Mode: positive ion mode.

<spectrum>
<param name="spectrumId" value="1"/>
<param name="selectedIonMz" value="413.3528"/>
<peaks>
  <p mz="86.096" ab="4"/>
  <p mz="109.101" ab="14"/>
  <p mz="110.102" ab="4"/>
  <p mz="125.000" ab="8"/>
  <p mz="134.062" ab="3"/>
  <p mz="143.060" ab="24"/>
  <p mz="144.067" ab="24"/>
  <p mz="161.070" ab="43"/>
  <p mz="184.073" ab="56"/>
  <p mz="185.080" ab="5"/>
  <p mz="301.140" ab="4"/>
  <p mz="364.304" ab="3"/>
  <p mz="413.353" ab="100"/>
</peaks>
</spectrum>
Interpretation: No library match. No formula scored well. Low-mass fragments fit 143.060 C9H7N2+, 109.101 C8H13+, 86.096 C5H12N+. Eluted at 9.8 min.

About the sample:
Source given for the study: food metagenome
Instrument: maXis
Preparation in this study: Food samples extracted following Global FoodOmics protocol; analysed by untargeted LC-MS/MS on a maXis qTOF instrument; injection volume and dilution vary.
Method: dilution 1x
Material: xs trout 15
Study: GFOP - subsets - Qemistree
MassIVE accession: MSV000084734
